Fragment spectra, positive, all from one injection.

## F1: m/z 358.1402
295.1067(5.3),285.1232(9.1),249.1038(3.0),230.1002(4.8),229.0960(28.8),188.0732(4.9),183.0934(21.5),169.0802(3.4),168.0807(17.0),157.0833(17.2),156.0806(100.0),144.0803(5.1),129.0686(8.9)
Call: Precursor loses C5H7NO3 to 229.0960. Ion formula probably C18H20N3O5+. Retention 149 s.

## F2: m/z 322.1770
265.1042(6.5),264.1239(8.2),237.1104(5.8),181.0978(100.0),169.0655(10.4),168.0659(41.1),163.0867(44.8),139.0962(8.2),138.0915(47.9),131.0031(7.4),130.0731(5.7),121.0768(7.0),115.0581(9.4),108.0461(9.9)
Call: Ranked ion formulas (unconfirmed): C16H24N3O4+ (score 0.33, explains 76%). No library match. Retention 173 s.

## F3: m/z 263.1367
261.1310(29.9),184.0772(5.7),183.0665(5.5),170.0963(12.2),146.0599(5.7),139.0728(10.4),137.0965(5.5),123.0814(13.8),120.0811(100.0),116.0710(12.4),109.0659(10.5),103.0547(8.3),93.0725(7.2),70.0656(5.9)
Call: By mass alone: 123.0814 C8H11O+, 120.0811 C8H10N+, 116.0710 C5H10NO2+, 109.0659 C7H9O+, 70.0656 C4H8N+. No formula scored well. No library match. Retention 154 s.

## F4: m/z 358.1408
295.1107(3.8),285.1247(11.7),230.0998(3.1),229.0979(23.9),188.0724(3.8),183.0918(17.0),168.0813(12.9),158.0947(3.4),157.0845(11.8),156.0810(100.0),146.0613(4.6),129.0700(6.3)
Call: Precursor loses C5H7NO3 to 229.0979. Ion formula probably C18H20N3O5+. Retention 198 s.

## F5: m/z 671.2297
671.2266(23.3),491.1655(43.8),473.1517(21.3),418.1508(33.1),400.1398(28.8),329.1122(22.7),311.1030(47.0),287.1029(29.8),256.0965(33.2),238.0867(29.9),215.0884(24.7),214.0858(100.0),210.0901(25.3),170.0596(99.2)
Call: Precursor loses C6H12O6 to 491.1655. Ranked ion formulas (unconfirmed): C29H39N2O16+ (score 0.19, explains 100%). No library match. Retention 85 s.

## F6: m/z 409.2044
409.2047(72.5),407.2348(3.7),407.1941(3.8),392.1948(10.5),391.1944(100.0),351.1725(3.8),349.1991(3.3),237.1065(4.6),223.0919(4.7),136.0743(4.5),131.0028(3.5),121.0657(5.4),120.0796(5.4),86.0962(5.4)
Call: Precursor loses H2O to 391.1944. By mass alone: 121.0657 C8H9O+, 86.0962 C5H12N+. No formula scored well. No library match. Retention 191 s.

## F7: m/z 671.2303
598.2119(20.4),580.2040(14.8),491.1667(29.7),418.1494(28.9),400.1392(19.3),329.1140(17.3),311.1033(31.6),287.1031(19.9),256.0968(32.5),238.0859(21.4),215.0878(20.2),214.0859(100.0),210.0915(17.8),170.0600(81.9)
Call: Precursor loses C6H12O6 to 491.1667. Ranked ion formulas (unconfirmed): C29H39N2O16+ (score 0.48, explains 100%). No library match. Retention 92 s.

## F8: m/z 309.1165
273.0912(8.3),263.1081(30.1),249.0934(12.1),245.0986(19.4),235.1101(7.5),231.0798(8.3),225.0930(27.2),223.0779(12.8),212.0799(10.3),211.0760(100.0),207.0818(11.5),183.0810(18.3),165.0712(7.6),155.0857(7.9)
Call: Precursor loses CH2O2 + H2O to 245.0986. By mass alone: 155.0857 C12H11+. No formula scored well. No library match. Retention 212 s.

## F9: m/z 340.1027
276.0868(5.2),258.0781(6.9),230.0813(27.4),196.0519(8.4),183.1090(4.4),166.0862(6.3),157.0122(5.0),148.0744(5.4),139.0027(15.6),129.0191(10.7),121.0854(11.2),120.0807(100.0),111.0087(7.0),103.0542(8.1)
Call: By mass alone: 129.0191 C5H5O4+, 120.0807 C8H10N+, 111.0087 C5H3O3+, 103.0542 C8H7+. No formula scored well. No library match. Retention 188 s.

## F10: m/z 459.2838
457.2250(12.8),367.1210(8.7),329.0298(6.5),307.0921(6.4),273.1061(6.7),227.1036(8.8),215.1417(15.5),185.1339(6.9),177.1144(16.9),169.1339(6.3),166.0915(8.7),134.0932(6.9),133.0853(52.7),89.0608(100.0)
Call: [M+H]+ of C20H42O11, probably decaethylene glycol, OCCOCCOCCOCCOCCOCCOCCOCCOCCOCCO. A better scan would help confirm this. Retention 219 s.
Structure candidates for C20H42O11 [M+H]+, most likely first: decaethylene glycol, OCCOCCOCCOCCOCCOCCOCCOCCOCCOCCO 0.76; none of these 0.24

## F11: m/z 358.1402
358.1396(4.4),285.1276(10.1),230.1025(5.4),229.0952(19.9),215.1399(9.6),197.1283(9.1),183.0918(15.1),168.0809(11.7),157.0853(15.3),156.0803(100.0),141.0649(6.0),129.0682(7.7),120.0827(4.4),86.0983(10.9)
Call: Ion formula probably C18H20N3O5+. Retention 172 s.

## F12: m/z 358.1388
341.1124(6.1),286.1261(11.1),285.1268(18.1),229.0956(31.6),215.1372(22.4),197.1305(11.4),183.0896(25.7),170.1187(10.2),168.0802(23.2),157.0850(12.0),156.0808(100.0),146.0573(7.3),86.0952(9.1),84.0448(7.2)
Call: Precursor loses C5H7NO3 to 229.0956. Fragment formulas: 229.0956 C13H13N2O2+, 156.0808 C11H10N+. Ion formula probably C18H20N3O5+. Retention 170 s.

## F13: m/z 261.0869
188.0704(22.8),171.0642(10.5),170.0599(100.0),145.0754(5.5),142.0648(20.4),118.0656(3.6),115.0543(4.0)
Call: Fragment formulas: 188.0704 C11H10NO2+, 170.0599 C11H8NO+, 145.0754 C9H9N2+, 142.0648 C10H8N+. Tentatively O=C(O)C1Cc2c([nH]c3ccccc23)C(C(=O)O)N1 (C13H12N2O4, [M+H]+). Retention 108 s.
Structure candidates for C13H12N2O4 [M+H]+, most likely first: O=C(O)C1Cc2c([nH]c3ccccc23)C(C(=O)O)N1 0.59; none of these 0.41

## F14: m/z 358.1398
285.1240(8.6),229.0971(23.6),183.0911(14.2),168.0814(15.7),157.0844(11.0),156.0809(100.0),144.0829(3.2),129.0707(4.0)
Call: Precursor loses C5H7NO3 to 229.0971. Peaks explained: 229.0971 C13H13N2O2+, 156.0809 C11H10N+. Ion formula probably C18H20N3O5+. Retention 154 s.

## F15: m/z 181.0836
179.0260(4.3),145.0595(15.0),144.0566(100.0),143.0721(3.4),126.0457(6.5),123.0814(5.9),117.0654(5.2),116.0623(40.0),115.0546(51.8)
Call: No formula scored well. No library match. Retention 99 s.

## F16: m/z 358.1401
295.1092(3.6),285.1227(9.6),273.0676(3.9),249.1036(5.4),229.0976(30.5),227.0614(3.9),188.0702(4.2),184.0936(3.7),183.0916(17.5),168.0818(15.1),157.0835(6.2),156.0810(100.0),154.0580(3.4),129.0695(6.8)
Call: Precursor loses C5H7NO3 to 229.0976. Peaks explained: 229.0976 C13H13N2O2+, 156.0810 C11H10N+. Ion formula probably C18H20N3O5+. Retention 148 s.

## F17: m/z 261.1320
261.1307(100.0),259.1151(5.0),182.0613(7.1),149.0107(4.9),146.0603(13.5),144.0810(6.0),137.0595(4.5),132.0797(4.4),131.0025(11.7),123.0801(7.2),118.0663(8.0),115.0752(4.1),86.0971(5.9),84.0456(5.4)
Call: Precursor loses C6H10O4 to 115.0752. By mass alone: 118.0663 C8H8N+, 86.0971 C5H12N+, 84.0456 C4H6NO+. No formula scored well. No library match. Retention 68 s.

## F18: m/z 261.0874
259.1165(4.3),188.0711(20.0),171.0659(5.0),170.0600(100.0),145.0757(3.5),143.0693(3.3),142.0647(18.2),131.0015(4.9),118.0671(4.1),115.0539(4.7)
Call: Assigned ions: 188.0711 C11H10NO2+, 170.0600 C11H8NO+, 142.0647 C10H8N+, 115.0539 C9H7+. Tentatively O=C(O)C1Cc2c([nH]c3ccccc23)C(C(=O)O)N1 (C13H12N2O4, [M+H]+). Retention 97 s.
Structure candidates for C13H12N2O4 [M+H]+, most likely first: O=C(O)C1Cc2c([nH]c3ccccc23)C(C(=O)O)N1 0.58; none of these 0.42

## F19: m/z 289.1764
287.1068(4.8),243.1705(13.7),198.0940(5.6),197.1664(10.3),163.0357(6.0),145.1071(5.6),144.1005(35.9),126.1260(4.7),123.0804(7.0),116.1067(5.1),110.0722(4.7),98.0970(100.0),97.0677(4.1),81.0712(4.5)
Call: Precursor loses CH2O2 to 243.1705. By mass alone: 145.1071 C5H13N4O+, 98.0970 C6H12N+. No formula scored well. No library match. Retention 84 s.

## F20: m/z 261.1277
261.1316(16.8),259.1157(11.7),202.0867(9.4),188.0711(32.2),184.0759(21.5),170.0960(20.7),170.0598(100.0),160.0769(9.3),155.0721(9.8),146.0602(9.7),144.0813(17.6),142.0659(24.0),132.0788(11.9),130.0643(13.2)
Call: Ion formula probably C11H21N2O3S+. The call may need more than this one scan. Much of the strong signal is not assigned to this ion. Retention 101 s.

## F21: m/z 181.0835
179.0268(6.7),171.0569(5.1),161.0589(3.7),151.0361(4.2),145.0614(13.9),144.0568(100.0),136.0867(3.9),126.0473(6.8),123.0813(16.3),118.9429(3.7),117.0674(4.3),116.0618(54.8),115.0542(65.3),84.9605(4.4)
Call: No formula scored well. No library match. Retention 108 s.

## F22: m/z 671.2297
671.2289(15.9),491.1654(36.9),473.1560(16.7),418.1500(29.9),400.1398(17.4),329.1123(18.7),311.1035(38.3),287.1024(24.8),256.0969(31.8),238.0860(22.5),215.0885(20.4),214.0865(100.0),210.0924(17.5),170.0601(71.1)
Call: Precursor loses C6H12O6 to 491.1654. Ranked ion formulas (unconfirmed): C29H39N2O16+ (score 0.49, explains 97%). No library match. Retention 94 s.

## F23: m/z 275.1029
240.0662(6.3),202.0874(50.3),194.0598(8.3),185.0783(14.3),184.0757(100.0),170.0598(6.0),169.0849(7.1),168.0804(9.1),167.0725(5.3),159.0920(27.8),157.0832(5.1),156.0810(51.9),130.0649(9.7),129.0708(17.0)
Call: Ranked ion formulas (unconfirmed): C14H15N2O4+ (score 0.84, explains 86%). The first would be C14H14N2O4 as [M+H]+. Assuming C14H15N2O4+: peaks explained: 202.0874 C12H12NO2+, 184.0757 C12H10NO+, 159.0920 C10H11N2+, 156.0810 C11H10N+, 130.0649 C9H8N+, 129.0708 C10H9+. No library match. Retention 183 s.

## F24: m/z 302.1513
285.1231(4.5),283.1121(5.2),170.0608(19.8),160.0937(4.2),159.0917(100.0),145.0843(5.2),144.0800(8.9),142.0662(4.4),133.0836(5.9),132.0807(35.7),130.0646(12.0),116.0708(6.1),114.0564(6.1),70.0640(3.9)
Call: [M+H]+ of C16H19N3O3; probably trp-pro, NC(Cc1c[nH]c2ccccc12)C(=O)N1CCCC1C(=O)O or a near isomer. Retention 198 s.
Structure candidates for C16H19N3O3 [M+H]+, most likely first: trp-pro, NC(Cc1c[nH]c2ccccc12)C(=O)N1CCCC1C(=O)O 0.83; none of these 0.17

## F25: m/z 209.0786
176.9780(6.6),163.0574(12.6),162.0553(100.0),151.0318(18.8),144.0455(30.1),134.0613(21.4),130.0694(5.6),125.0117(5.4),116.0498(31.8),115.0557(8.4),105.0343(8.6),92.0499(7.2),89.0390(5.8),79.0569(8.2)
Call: By mass alone: 116.0498 C8H6N+, 92.0499 C6H6N+. No formula scored well. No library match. Retention 103 s.

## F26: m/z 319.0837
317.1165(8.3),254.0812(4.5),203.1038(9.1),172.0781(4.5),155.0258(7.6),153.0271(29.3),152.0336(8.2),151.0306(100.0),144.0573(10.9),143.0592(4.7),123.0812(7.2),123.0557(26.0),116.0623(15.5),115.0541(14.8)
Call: Ion formula probably C16H16ClN2O3+. Retention 187 s.

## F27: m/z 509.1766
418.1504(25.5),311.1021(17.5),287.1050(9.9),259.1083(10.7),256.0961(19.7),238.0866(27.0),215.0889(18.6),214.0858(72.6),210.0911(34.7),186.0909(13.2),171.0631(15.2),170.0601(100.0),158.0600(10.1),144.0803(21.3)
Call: By mass alone: 144.0803 C10H10N+. No formula scored well. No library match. Retention 80 s.

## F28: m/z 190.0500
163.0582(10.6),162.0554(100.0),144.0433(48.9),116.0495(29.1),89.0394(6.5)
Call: Precursor loses CO to 162.0554, CH2O2 to 144.0433, C2H2O3 to 116.0495. Main product ions: 162.0554 C9H8NO2+, 144.0433 C9H6NO+, 116.0495 C8H6N+, 89.0394 C7H5+. [M+H]+ of C10H7NO3, probably Kynurenic acid, O=C(O)c1cc(=O)c2ccccc2[nH]1. Retention 82 s.
Structure candidates for C10H7NO3 [M+H]+, most likely first: Kynurenic acid, O=C(O)c1cc(=O)c2ccccc2[nH]1 0.79; 8-hydroxy-2-quinolinecarboxylic acid, O=C(O)c1ccc2cccc(O)c2n1 0.05; none of these 0.16

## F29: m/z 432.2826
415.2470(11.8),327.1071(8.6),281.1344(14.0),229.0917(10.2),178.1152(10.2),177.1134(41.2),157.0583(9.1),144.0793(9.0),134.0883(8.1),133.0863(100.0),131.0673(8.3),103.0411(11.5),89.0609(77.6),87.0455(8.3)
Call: Tentatively Nonaethylene glycol, OCCOCCOCCOCCOCCOCCOCCOCCOCCO (C18H38O10, [M+NH4]+). This ion alone may not settle the call. Retention 211 s.

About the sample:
Organism: Homo sapiens
Instrument: maXis
Run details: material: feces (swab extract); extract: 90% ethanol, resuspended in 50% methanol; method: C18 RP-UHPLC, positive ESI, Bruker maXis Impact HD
Project: feeding study
Tags: human, fecal, swab wash test
Accession: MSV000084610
